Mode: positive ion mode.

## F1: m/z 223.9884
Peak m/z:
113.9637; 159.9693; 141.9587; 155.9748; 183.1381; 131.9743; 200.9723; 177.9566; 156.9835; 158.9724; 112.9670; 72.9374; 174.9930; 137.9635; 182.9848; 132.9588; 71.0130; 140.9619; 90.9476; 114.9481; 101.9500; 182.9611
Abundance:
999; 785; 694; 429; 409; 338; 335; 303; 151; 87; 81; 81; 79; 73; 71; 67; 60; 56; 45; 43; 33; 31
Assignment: Likely inorganic or metal-containing ion. RT = 408 s

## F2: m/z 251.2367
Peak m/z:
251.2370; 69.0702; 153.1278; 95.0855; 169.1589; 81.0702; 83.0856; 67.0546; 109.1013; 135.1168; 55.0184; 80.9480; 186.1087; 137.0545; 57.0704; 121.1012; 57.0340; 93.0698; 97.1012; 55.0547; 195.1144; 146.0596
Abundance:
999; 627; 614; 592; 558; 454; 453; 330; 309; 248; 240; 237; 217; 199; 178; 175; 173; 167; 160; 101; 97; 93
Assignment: Likely formula C17H30O ([M+H]+, ion C17H31O+). Class: Organooxygen compounds. RT = 410 s.
Chance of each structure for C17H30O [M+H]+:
CCCCCCCCC(=O)C=CC1CCCCC1 (in silico): 0.11
something else: 0.89
Peak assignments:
251.2370 precursor
169.1589 C11H21O+
153.1278 C10H17O+
135.1168 C10H15+
121.1012 C9H13+
109.1013 C8H13+
97.1012 C7H13+
95.0855 C7H11+
93.0698 C7H9+
83.0856 C6H11+
81.0702 C6H9+
69.0702 C5H9+
67.0546 C5H7+
57.0704 C4H9+
57.0340 C3H5O+
55.0547 C4H7+
55.0184 C3H3O+

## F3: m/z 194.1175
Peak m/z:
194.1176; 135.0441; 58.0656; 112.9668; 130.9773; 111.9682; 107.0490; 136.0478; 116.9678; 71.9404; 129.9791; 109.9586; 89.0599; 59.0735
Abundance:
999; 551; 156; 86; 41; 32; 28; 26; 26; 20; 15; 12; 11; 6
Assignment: Tentatively (4-carboxyphenyl)methyl-trimethylazanium, C[N+](C)(C)Cc1ccc(C(=O)O)cc1 (C11H16NO2, [M]+). RT = 411 s.
Chance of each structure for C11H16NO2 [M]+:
(4-carboxyphenyl)methyl-trimethylazanium, C[N+](C)(C)Cc1ccc(C(=O)O)cc1: 0.56
(3-carboxyphenyl)methyl-trimethylazanium, C[N+](C)(C)Cc1cccc(C(=O)O)c1: 0.06
something else: 0.38
Peak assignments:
194.1176 precursor
135.0441 C8H7O2+
107.0490 C7H7O+
58.0656 C3H8N+

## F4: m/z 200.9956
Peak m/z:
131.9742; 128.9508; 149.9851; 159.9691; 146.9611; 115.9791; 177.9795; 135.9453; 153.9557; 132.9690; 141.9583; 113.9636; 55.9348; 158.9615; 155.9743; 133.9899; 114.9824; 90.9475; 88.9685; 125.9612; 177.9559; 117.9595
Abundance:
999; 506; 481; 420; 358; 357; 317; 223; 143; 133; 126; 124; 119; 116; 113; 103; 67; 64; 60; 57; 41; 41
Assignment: Likely inorganic or metal-containing ion. RT = 411 s

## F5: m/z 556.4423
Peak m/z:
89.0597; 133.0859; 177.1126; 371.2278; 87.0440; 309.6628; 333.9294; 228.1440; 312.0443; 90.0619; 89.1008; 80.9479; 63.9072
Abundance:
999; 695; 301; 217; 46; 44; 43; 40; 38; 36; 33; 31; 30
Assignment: [M+NH4]+ of C28H58O9; probably Octaethylene glycol monododecyl ether, CCCCCCCCCCCCOCCOCCOCCOCCOCCOCCOCCOCCO or a near isomer. Class: Organooxygen compounds. RT = 413 s.
Chance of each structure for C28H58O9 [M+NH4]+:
Octaethylene glycol monododecyl ether, CCCCCCCCCCCCOCCOCCOCCOCCOCCOCCOCCOCCO: 0.74
something else: 0.26
Peak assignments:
371.2278 C16H35O9+
177.1126 C8H17O4+
133.0859 C6H13O3+
89.0597 C4H9O2+
87.0440 C4H7O2+

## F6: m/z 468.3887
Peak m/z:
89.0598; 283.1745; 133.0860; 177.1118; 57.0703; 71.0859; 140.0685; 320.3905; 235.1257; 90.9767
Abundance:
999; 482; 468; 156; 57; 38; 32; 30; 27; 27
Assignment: Likely formula C24H50O7 ([M+NH4]+, ion C24H54NO7+). Class: Organooxygen compounds. RT = 415 s.
Chance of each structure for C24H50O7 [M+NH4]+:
Hexaethylene glycol monododecyl ether, CCCCCCCCCCCCOCCOCCOCCOCCOCCOCCO: 0.15
CCCCCCCCCCC(C)OCCOCCOCCOCCOCCOCCO (in silico): 0.05
CCCCCCCC(CCCC)OCCOCCOCCOCCOCCOCCO: 0.04
something else: 0.76
Peak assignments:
283.1745 C12H27O7+
57.0703 C4H9+

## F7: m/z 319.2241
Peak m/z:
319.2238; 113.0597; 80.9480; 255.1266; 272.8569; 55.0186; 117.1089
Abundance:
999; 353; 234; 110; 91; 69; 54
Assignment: Best ion formula, uncertain: C18H32NaO3+. This scan alone may not settle the call. RT = 415 s

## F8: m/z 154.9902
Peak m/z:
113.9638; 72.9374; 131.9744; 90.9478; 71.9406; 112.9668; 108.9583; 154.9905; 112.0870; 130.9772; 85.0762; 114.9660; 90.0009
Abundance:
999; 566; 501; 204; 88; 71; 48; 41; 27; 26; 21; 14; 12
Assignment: Likely inorganic or metal-containing ion. RT = 415 s

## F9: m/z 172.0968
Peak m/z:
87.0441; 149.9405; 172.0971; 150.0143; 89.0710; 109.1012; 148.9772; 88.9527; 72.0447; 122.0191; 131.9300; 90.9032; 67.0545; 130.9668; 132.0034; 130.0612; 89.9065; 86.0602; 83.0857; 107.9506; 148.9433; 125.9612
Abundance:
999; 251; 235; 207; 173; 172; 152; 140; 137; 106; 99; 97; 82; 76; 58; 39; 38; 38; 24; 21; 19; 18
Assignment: Best ion formula, uncertain: C8H14NO3+. RT = 416 s

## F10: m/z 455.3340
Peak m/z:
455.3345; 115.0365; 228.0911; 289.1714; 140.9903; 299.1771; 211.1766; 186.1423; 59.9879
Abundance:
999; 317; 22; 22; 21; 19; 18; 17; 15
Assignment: Best ion formula, uncertain: C24H48NaO6+. RT = 418 s.
Peak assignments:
455.3345 precursor
115.0365 C3H8NaO3+

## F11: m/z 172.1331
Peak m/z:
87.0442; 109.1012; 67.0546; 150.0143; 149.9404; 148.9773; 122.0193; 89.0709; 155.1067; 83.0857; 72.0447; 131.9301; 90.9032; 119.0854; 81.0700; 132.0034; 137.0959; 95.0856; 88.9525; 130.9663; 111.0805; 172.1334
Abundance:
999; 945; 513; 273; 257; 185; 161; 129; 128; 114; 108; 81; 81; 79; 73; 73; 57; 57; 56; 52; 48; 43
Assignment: Likely formula C9H14O2 ([M+NH4]+, ion C9H18NO2+). RT = 418 s.
Peak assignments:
172.1334 precursor
155.1067 C9H15O2+
137.0959 C9H13O+
119.0854 C9H11+
111.0805 C7H11O+
109.1012 C8H13+
95.0856 C7H11+
87.0442 C4H7O2+
83.0857 C6H11+
81.0700 C6H9+
67.0546 C5H7+

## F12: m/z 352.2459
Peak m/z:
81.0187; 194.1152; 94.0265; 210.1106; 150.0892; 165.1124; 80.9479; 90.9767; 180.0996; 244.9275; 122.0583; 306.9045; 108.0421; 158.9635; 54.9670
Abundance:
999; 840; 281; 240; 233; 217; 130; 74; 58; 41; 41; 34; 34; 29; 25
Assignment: Likely formula C18H35NO4 ([M+Na]+, ion C18H35NNaO4+). RT = 418 s.
Chance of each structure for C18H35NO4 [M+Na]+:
CCCCCCCCC1OOC(CCCCCCCC(N)=O)O1 (in silico): 0.19
something else: 0.81
Peak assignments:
210.1106 C9H17NNaO3+
194.1152 C9H17NNaO2+
180.0996 C8H15NNaO2+
165.1124 C7H17O4+
150.0892 C7H13NNaO+
122.0583 C5H9NNaO+
94.0265 C3H5NNaO+
81.0187 CH5O4+

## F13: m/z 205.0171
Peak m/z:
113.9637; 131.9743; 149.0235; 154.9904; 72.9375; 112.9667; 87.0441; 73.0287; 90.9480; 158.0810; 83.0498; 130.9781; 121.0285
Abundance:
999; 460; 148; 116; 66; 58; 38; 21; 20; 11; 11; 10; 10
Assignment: Likely inorganic or metal-containing ion. RT = 419 s

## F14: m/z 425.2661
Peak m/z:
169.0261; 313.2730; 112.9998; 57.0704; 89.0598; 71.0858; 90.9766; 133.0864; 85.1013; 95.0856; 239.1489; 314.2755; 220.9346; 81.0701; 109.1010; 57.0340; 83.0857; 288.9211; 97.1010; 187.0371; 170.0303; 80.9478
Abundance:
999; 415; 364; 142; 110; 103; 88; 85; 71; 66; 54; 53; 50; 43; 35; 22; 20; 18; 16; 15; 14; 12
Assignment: [M+H]+ of C20H41O7P; a weak lead is CCCCCCCCCCCCCCCC(=O)OCC(O)COP(=O)(O)OC or something close to it. Class: Glycerophospholipids. RT = 420 s.
Chance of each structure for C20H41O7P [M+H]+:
CCCCCCCCCCCCCCCC(=O)OCC(O)COP(=O)(O)OC: 0.66
CCCCCCCCCCCCCCCC(=O)OC(CO)COP(=O)(O)OC (in silico): 0.03
something else: 0.31
Peak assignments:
313.2730 C19H37O3+
169.0261 C4H10O5P+
133.0864 C6H13O3+
112.9998 CH6O4P+
95.0856 C7H11+
89.0598 C4H9O2+
85.1013 C6H13+
81.0701 C6H9+
71.0858 C5H11+
57.0704 C4H9+

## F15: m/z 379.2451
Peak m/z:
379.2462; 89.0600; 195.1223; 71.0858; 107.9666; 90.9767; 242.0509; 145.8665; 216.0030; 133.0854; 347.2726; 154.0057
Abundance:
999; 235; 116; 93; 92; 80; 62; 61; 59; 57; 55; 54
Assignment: Likely formula C20H36O5 ([M+Na]+, ion C20H36NaO5+). This ion alone may not settle the call. RT = 420 s.
Peak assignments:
379.2462 precursor
195.1223 C8H19O5+
71.0858 C5H11+

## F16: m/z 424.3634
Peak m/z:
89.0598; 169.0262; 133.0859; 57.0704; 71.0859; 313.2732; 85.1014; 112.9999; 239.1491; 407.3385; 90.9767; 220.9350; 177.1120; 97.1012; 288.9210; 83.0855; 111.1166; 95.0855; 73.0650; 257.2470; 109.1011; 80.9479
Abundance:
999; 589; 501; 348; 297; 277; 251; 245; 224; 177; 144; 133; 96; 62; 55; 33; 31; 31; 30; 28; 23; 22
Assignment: [M+NH4]+ of C22H46O6; a weak lead is Laureth-5, CCCCCCCCCCCCOCCOCCOCCOCCOCCO or something close to it. RT = 422 s.
Chance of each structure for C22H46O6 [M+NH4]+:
Laureth-5, CCCCCCCCCCCCOCCOCCOCCOCCOCCO: 0.59
CCCCCC(C)CCCCCOCCOCCOCCOCCOCCO: 0.07
CCCCCCCCC(C)CCOCCOCCOCCOCCOCCO: 0.06
CCCCCCC(C)CCCCOCCOCCOCCOCCOCCO: 0.03
something else: 0.25
Peak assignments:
407.3385 C22H47O6+
313.2732 C19H37O3+
239.1491 C10H23O6+
97.1012 C7H13+
85.1014 C6H13+
71.0859 C5H11+
57.0704 C4H9+

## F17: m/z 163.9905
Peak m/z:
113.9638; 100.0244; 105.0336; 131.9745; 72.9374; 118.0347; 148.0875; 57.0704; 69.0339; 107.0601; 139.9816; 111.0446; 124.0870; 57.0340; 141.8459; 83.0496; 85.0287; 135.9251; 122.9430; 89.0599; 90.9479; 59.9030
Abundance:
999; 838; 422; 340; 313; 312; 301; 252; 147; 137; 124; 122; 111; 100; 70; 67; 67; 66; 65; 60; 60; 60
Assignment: Likely iron adduct ion: FeC5H6N3+. RT = 422 s

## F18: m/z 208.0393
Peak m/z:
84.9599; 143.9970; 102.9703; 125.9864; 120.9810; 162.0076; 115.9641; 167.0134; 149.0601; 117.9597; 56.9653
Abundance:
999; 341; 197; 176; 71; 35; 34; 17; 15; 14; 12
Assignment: Likely calcium adduct ion: CaC7H10N3O2+. RT = 422 s

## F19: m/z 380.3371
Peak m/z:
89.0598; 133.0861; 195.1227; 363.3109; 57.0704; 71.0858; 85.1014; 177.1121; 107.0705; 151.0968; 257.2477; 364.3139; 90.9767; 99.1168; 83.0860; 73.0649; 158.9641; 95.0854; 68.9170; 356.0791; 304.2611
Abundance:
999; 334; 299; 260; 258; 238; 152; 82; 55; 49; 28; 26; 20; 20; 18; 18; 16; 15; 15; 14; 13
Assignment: [M+NH4]+ of C20H42O5; probably 3,6,9,12-Tetraoxatetracosan-1-ol, CCCCCCCCCCCCOCCOCCOCCOCCO or a near isomer. Class: Organooxygen compounds. RT = 423 s.
Chance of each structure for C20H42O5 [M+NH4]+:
3,6,9,12-Tetraoxatetracosan-1-ol, CCCCCCCCCCCCOCCOCCOCCOCCO: 0.80
2-[2-[2-[2-(5-methylundecoxy)ethoxy]ethoxy]ethoxy]ethanol, CCCCCCC(C)CCCCOCCOCCOCCOCCO: 0.05
something else: 0.15
Peak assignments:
363.3109 C20H43O5+
195.1227 C8H19O5+
151.0968 C6H15O4+
107.0705 C4H11O3+
85.1014 C6H13+
71.0858 C5H11+
57.0704 C4H9+

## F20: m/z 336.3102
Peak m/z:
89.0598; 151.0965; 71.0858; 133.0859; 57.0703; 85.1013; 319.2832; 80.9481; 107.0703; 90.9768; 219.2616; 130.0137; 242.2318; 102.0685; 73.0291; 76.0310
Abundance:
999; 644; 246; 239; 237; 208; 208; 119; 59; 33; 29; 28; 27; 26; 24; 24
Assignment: [M+NH4]+ of C18H38O4; a weak lead is Triethylene Glycol Monododecyl Ether, CCCCCCCCCCCCOCCOCCOCCO or something close to it. Class: Organooxygen compounds. RT = 424 s.
Chance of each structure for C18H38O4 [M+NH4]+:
Triethylene Glycol Monododecyl Ether, CCCCCCCCCCCCOCCOCCOCCO: 0.70
2-[2-[2-(10-methylundecoxy)ethoxy]ethoxy]ethanol, CC(C)CCCCCCCCCOCCOCCOCCO: 0.06
2-[2-[2-(3-methylundecoxy)ethoxy]ethoxy]ethanol, CCCCCCCCC(C)CCOCCOCCOCCO: 0.05
2-[2-[2-(9-methylundecoxy)ethoxy]ethoxy]ethanol, CCC(C)CCCCCCCCOCCOCCOCCO: 0.04
2-[2-[2-(5-methylundecoxy)ethoxy]ethoxy]ethanol, CCCCCCC(C)CCCCOCCOCCOCCO: 0.03
something else: 0.12
Peak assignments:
319.2832 C18H39O4+
151.0965 C6H15O4+
107.0703 C4H11O3+
85.1013 C6H13+
71.0858 C5H11+
57.0703 C4H9+

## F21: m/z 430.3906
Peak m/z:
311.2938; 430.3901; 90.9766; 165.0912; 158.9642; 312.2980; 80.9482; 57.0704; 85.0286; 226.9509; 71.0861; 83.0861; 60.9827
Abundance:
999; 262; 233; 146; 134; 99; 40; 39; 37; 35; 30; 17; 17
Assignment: [M]+ of C25H52NO4; a weak lead is bis(2-hydroxyethyl)-methyl-(2-octadecanoyloxyethyl)azanium, CCCCCCCCCCCCCCCCCC(=O)OCC[N+](C)(CCO)CCO or something close to it. RT = 426 s.
Chance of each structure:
bis(2-hydroxyethyl)-methyl-(2-octadecanoyloxyethyl)azanium, CCCCCCCCCCCCCCCCCC(=O)OCC[N+](C)(CCO)CCO as [M]+: 0.57
2-(2-prop-2-enoxyethoxy)ethyl octadecanoate, C=CCOCCOCCOC(=O)CCCCCCCCCCCCCCCCC as [M+NH4]+: 0.04
2-[2-[2-(methylamino)ethoxy]ethoxy]ethyl octadecanoate, CCCCCCCCCCCCCCCCCC(=O)OCCOCCOCCNC as [M+H]+: 0.03
something else: 0.36
Peak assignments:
430.3901 precursor
311.2938 C20H39O2+
165.0912 C10H13O2+

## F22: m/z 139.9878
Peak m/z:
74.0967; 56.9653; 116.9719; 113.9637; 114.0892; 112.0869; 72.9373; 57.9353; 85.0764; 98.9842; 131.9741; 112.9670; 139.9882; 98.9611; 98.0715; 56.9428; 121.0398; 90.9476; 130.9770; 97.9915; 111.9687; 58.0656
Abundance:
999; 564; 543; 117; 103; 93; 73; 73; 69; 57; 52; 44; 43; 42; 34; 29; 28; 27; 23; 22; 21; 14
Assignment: Likely inorganic or metal-containing ion. RT = 426 s

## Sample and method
Source: Mus musculus
Acquired on: Q Exactive
Preparation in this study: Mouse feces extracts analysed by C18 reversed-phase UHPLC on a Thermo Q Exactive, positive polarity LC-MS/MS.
Genotype: wild type
Material: feces
Medium: high-fat diet
Dataset: SEED - Fpr1
